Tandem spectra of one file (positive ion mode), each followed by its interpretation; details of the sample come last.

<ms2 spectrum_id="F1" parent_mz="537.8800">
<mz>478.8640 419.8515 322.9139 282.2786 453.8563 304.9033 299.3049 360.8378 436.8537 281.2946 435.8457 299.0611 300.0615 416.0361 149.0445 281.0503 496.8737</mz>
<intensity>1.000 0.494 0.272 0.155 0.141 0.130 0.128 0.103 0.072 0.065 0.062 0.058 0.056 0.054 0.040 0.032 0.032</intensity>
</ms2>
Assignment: Reads as inorganic or metal-containing ion. Eluted at 5148 s.

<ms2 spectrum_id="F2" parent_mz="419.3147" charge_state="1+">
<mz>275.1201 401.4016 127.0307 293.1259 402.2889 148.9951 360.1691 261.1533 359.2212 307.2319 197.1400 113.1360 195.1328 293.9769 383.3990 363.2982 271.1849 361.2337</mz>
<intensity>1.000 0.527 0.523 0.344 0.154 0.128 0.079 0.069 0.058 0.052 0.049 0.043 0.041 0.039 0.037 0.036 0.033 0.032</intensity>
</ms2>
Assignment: Ion formula probably C26H43O4+. This scan alone may not settle the call. Much of the strong signal is not assigned to this ion. Eluted at 5151 s.

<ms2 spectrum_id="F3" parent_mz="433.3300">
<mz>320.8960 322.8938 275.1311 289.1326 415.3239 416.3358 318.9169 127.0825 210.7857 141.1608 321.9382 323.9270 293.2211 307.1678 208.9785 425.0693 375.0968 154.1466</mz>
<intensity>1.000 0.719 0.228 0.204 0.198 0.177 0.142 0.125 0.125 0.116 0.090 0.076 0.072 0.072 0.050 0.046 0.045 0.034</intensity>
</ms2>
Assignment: Ion formula probably C27H45O4+. Much of the strong signal is not assigned to this ion. Eluted at 5152 s.

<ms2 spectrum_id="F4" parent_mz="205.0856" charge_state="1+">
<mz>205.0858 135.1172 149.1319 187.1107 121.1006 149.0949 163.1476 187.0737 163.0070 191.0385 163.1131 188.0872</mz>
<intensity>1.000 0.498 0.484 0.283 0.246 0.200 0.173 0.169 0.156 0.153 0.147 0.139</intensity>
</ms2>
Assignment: Ion formula probably C12H13O3+. Eluted at 5155 s.

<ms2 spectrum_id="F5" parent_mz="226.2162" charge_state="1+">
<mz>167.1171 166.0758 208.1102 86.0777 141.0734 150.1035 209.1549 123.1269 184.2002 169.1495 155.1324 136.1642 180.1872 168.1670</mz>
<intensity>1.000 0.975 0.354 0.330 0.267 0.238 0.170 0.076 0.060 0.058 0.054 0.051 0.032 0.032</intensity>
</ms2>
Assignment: Ion formula probably C14H28NO+. This scan alone may not settle the call. Much of the strong signal is not assigned to this ion. Eluted at 5157 s.

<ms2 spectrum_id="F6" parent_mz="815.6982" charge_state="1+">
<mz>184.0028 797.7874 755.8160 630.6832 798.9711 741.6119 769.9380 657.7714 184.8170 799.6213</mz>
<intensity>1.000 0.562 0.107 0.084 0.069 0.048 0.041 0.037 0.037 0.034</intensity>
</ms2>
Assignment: Ion formula probably C47H96N2O6P+. Eluted at 5163 s.

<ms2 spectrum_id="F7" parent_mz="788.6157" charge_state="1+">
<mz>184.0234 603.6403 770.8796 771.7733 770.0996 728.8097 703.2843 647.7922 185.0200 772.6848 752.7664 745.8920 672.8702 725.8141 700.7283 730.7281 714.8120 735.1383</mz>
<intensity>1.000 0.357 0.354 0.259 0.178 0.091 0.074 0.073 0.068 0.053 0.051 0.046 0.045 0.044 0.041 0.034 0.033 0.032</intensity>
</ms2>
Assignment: A weak lead: PC 36:1, C44H86NO8P, [M+H]+. Eluted at 5165 s.
Annotated peaks: 603.6403 C42H83O+ | 185.0200 C4H10O6P+ | 184.0234 C7H6NO5+

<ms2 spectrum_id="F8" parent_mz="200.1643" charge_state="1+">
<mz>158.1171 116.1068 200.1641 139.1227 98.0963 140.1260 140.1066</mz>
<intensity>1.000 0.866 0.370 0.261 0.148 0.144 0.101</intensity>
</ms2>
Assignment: Ion C11H22NO2+, likely [M+H]+ of C11H21NO2; structure open. Eluted at 5169 s.
Annotated peaks: 200.1641 C11H22NO2+ precursor | 158.1171 C8H16NO2+ (loss of C3H6) | 140.1066 C8H14NO+ (loss of C3H8O) | 116.1068 C6H14NO+ (loss of C5H8O) | 98.0963 C6H12N+

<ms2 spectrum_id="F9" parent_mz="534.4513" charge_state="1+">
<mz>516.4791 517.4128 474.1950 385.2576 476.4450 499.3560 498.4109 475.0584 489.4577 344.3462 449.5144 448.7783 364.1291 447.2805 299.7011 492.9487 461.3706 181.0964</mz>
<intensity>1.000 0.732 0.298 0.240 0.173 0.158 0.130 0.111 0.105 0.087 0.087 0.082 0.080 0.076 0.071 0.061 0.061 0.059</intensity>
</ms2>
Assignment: Ion formula probably C33H60NO4+. This scan alone may not settle the call. Eluted at 5171 s.

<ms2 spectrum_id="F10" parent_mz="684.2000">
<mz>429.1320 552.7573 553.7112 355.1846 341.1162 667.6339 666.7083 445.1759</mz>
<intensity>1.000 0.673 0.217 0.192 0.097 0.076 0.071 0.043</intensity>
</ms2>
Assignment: Reads as siloxane background ion. This scan alone may not settle the call. Eluted at 5173 s.

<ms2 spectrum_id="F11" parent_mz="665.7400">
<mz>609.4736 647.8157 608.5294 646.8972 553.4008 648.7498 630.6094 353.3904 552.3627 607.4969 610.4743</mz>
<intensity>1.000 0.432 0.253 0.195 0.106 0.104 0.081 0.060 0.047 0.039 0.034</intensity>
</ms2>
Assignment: Reads as inorganic or metal-containing ion. Eluted at 5175 s.

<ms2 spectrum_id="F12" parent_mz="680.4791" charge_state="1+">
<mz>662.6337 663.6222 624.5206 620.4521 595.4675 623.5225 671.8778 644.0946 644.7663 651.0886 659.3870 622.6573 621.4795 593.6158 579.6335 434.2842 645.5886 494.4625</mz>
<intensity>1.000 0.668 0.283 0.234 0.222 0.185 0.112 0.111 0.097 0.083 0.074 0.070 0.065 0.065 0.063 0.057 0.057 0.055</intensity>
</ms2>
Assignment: Ion formula probably C42H67NO4P+. Another ion of the same compound would help confirm this. Eluted at 5177 s.

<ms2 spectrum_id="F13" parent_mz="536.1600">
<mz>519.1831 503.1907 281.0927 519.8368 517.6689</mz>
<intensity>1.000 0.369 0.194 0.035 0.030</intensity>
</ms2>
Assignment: Reads as siloxane background ion. This scan alone may not settle the call. Eluted at 5181 s.

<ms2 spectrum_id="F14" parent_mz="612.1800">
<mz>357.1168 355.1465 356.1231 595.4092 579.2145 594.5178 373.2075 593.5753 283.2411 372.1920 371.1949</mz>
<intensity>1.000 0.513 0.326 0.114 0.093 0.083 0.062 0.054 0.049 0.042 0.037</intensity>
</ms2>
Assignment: Reads as siloxane background ion. This scan alone may not settle the call. Eluted at 5190 s.

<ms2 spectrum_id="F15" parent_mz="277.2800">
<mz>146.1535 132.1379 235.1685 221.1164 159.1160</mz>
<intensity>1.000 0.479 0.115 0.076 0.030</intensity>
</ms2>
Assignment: No annotation. Eluted at 5190 s.

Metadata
Source: Homo sapiens
MS platform: LTQ Orbitrap Velos
Sample metadata: treatment: icMERS-CoV infection; method: lipidomics LC-MS/MS, HSST3 column, positive mode; time: 12 h; material: primary lung fibroblasts
Data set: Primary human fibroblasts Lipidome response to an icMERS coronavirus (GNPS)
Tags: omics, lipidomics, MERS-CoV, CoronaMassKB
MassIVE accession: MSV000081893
